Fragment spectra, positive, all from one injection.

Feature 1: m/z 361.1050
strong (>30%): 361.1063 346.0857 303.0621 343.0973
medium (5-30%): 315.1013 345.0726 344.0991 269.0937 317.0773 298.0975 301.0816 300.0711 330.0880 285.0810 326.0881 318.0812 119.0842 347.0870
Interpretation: Ion formula probably C22H17O5+. Eluted at 677 s.

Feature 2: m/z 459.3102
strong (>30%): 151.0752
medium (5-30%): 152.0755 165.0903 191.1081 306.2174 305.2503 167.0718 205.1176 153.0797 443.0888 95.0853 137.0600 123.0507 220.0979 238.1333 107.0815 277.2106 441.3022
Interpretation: Ion formula probably C28H43O5+. A better scan would help confirm this. Eluted at 679 s.
Assigned peaks: m/z 95.0853 C7H11+ | m/z 137.0600 C8H9O2+ | m/z 151.0752 C9H11O2+ | m/z 165.0903 C10H13O2+ | m/z 306.2174 C19H30O3+•

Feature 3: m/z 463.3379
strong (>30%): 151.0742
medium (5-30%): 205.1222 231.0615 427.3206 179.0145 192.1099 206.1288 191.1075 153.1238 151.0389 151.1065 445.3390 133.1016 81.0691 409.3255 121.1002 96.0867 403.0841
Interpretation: By mass alone: 121.1002 C9H13+, 81.0691 C6H9+. No confident formula. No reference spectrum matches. Eluted at 688 s.

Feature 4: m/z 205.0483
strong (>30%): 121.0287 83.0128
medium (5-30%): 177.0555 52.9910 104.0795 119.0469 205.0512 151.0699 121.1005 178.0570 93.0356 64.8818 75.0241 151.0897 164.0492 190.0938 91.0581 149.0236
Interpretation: C11H9O4+; most likely C11H8O4 as [M+H]+. No structure assigned. Eluted at 689 s.
Structure candidates for C11H8O4 [M+H]+, most likely first: CC(=O)c1c(O)c2ccccc2oc1=O, p=0.16 | none of these, p=0.84
Assigned peaks: m/z 83.0128 C4H3O2+ (C7H6O2 lost) | m/z 121.0287 C7H5O2+ (C4H4O2 lost) | m/z 149.0236 C8H5O3+ (C3H4O lost) | m/z 205.0512 precursor

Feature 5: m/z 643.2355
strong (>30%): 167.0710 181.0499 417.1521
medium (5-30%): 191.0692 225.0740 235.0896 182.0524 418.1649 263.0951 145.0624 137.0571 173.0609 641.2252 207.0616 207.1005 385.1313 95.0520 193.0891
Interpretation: C33H39O13+; most likely C33H38O13 as [M+H]+. No structure assigned. Eluted at 695 s.

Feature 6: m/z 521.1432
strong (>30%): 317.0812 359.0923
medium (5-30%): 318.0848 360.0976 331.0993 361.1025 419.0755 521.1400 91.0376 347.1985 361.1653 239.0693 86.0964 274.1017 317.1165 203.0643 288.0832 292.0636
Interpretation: Mass differences fit C6H10O5 to 359.0923. By mass alone: 86.0964 C5H12N+. No confident formula. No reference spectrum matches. Eluted at 726 s.

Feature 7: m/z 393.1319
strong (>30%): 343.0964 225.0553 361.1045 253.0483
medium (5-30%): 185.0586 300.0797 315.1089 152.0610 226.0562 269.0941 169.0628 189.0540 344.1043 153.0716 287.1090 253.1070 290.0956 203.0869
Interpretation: C23H21O6+; most likely C23H20O6 as [M+H]+. No structure assigned. Eluted at 729 s.

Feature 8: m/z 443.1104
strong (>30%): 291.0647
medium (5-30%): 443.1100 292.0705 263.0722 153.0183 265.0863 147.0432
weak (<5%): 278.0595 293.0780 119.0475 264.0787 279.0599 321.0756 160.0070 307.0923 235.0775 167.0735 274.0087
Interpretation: No confident formula. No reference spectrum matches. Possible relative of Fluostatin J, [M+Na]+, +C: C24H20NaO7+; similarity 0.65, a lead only. Eluted at 744 s.

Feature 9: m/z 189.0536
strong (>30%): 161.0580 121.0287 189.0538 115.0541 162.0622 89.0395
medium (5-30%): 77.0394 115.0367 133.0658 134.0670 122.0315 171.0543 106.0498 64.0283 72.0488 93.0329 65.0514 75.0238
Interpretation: Composition C11H9O3+; not identified further. A better scan would help confirm this. Eluted at 751 s.

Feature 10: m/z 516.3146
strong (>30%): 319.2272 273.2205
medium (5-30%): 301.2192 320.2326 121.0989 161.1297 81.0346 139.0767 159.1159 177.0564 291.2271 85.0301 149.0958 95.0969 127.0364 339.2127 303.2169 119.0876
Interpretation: Composition C26H46NO9+; not identified further. Eluted at 757 s.

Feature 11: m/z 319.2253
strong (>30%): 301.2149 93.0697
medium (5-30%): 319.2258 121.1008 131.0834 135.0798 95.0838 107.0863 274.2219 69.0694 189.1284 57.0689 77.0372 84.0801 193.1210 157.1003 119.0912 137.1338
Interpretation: Mass differences fit H2O to 301.2149. By mass alone: 157.1003 C12H13+, 135.0798 C9H11O+, 121.1008 C9H13+, 93.0697 C7H9+, 84.0801 C5H10N+, 69.0694 C5H9+. No confident formula. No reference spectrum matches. Eluted at 759 s.

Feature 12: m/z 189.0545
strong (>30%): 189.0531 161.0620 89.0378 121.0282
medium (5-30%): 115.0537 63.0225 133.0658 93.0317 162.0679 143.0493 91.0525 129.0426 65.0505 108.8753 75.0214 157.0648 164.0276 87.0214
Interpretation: Composition C11H9O3+; not identified further. Eluted at 776 s.

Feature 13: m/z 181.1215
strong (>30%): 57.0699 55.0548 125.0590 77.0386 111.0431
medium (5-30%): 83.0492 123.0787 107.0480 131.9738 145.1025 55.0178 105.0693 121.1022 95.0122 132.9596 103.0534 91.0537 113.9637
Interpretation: C11H17O2+; most likely C11H16O2 as [M+H]+. No structure assigned. Eluted at 782 s.
Assigned peaks: m/z 55.0178 C3H3O+ (C8H14O lost) | m/z 55.0548 C4H7+ (C7H10O2 lost) | m/z 57.0699 C4H9+ (C7H8O2 lost) | m/z 77.0386 C6H5+ (C5H12O2 lost) | m/z 83.0492 C5H7O+ (C6H10O lost) | m/z 91.0537 C7H7+ (C4H10O2 lost) | m/z 95.0122 C5H3O2+ (C6H14 lost) | m/z 103.0534 C8H7+ (C3H10O2 lost) | m/z 105.0693 C8H9+ (C3H8O2 lost) | m/z 107.0480 C7H7O+ (C4H10O lost) | m/z 111.0431 C6H7O2+ (C5H10 lost) | m/z 125.0590 C7H9O2+ (C4H8 lost)

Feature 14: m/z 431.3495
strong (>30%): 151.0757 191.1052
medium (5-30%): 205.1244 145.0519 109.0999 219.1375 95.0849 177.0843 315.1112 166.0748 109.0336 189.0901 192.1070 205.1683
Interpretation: Ion formula probably C28H47O3+. A better scan would help confirm this. Eluted at 785 s.
Structure candidates for C28H46O3 [M+H]+, most likely first: Cc1c(O)cc2c(c1C)OC(C)(C(=O)CCC(C)CCCC(C)CCCC(C)C)CC2 (in silico), p=0.05 | Cc1c(O)cc2c(c1C)OC(C)(CCCC(C)CCCC(C)CCCC(C)C)CC2=O, p=0.04 | Cc1cc(O)c(C=O)c2c1OC(C)(CCCC(C)CCCC(C)CCCC(C)C)CC2, p=0.03 | none of these, p=0.88
Assigned peaks: m/z 95.0849 C7H11+ | m/z 151.0757 C9H11O2+ | m/z 189.0901 C12H13O2+ | m/z 191.1052 C12H15O2+ | m/z 219.1375 C14H19O2+

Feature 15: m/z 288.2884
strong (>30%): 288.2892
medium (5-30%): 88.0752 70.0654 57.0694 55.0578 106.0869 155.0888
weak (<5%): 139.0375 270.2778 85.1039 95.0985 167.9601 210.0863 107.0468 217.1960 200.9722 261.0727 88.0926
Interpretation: C17H38NO2+; most likely C17H37NO2 as [M+H]+. No structure assigned. Eluted at 791 s.

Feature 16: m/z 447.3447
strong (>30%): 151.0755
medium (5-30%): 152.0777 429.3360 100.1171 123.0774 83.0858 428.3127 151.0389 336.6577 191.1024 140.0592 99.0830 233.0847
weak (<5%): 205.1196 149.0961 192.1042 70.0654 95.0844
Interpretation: C28H47O4+; most likely C28H46O4 as [M+H]+. No structure assigned. Likely class: Prenol lipids. Eluted at 796 s.
Structure candidates for C28H46O4 [M+H]+, most likely first: 13'-Carboxy-gamma-tocopherol, Cc1c(O)cc2c(c1C)OC(C)(CCCC(C)CCCC(C)CCCC(C)C(=O)O)CC2, p=0.28 | COc1cc(C)c2c(c1)CCC(C)(CCCC(C)CCCC(C)CCCC(C)C(=O)O)O2, p=0.04 | none of these, p=0.68
Assigned peaks: m/z 83.0858 C6H11+ | m/z 95.0844 C7H11+ | m/z 149.0961 C10H13O+ | m/z 151.0389 C8H7O3+ | m/z 151.0755 C9H11O2+ | m/z 429.3360 C28H45O3+ (H2O lost)

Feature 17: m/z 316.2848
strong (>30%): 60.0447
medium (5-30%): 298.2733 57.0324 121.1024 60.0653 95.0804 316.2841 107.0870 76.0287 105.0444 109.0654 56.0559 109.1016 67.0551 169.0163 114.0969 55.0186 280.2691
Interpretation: C18H38NO3+; most likely C18H37NO3 as [M+H]+. No structure assigned. A better scan would help confirm this. Eluted at 820 s.
Assigned peaks: m/z 55.0186 C3H3O+ | m/z 57.0324 C3H5O+ | m/z 60.0447 C2H6NO+ | m/z 67.0551 C5H7+ | m/z 109.0654 C7H9O+ | m/z 109.1016 C8H13+ | m/z 298.2733 C18H36NO2+ (H2O lost) | m/z 316.2841 precursor

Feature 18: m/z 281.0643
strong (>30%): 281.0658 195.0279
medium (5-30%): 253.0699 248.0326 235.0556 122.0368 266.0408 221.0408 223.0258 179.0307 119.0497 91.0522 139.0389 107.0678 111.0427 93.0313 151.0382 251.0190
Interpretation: Composition C13H13O7+; not identified further. Eluted at 823 s.

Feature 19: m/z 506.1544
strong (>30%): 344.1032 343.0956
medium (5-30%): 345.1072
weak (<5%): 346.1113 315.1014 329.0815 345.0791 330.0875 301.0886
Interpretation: Mass differences fit C6H10O5 to 344.1032. Tentative formulas, best first: C21H29N3NaO8S+ (score 0.32, explains 95%). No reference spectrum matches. Eluted at 859 s.

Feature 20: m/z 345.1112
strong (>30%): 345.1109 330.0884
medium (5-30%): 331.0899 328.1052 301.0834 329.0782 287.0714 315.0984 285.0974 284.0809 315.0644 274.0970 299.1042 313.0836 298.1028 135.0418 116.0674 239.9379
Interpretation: Composition C22H17O4+; not identified further. A better scan would help confirm this. Eluted at 861 s.

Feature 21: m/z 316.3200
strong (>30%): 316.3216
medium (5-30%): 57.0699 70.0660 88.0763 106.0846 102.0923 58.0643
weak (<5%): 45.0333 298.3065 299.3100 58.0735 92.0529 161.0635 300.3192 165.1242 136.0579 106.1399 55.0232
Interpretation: C19H42NO2+; most likely C19H41NO2 as [M+H]+. No structure assigned. Eluted at 903 s.

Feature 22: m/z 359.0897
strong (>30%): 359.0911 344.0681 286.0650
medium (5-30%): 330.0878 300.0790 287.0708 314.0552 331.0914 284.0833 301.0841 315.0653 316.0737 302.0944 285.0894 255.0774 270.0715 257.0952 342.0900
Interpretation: Ion formula probably C22H15O5+. A better scan would help confirm this. Eluted at 1001 s.

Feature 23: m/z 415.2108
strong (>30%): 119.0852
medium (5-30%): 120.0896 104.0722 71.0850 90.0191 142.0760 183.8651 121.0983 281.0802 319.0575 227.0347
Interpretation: Composition C24H31O6+; not identified further. A better scan would help confirm this. Eluted at 1023 s.
Structure candidates, most likely first: Schizandrin, COc1cc2c(c(OC)c1OC)-c1c(cc(OC)c(OC)c1OC)CC(C)(O)C(C)C2 as [M+H-H2O]+, p=0.27 | CCc1ccc(C2OC3COC(c4ccc(CC)cc4)OC3C(C(O)CO)O2)cc1 as [M+H]+, p=0.07 | Dimethyldibenzylidene sorbitol, Cc1ccc(C2OC3COC(c4ccc(C)c(C)c4)OC3C(C(O)CO)O2)cc1C as [M+H]+, p=0.05 | none of these, p=0.61
Assigned peaks: m/z 71.0850 C5H11+ | m/z 119.0852 C9H11+

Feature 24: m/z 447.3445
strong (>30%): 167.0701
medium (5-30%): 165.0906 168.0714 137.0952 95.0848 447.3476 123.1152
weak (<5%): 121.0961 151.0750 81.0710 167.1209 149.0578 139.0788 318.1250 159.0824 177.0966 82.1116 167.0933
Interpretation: Ion formula probably C28H47O4+. Eluted at 1202 s.
Assigned peaks: m/z 95.0848 C7H11+ | m/z 137.0952 C9H13O+ | m/z 151.0750 C9H11O2+ | m/z 165.0906 C10H13O2+ | m/z 167.0701 C9H11O3+ | m/z 447.3476 precursor

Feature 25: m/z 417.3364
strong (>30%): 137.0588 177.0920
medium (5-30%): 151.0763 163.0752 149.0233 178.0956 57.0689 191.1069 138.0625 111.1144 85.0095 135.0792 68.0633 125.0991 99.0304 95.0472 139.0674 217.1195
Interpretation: C27H45O3+; most likely C27H44O3 as [M+H]+. No structure assigned. A better scan would help confirm this. Eluted at 1215 s.
Assigned peaks: m/z 57.0689 C4H9+ | m/z 135.0792 C9H11O+ | m/z 137.0588 C8H9O2+ | m/z 149.0233 C8H5O3+ | m/z 163.0752 C10H11O2+ | m/z 191.1069 C12H15O2+

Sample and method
Source: Nepenthes x ventrata
Acquired on: Bruker Daltonics maXis series
Study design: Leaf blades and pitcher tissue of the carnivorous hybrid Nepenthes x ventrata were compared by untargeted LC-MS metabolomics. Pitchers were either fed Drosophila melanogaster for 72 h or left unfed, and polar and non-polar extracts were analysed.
Method: concentrated injection, positive mode
Time: 72 h
Material: leaf blade
Treatment: fed Drosophila melanogaster
Extract: polar (methanol buffer)
Study: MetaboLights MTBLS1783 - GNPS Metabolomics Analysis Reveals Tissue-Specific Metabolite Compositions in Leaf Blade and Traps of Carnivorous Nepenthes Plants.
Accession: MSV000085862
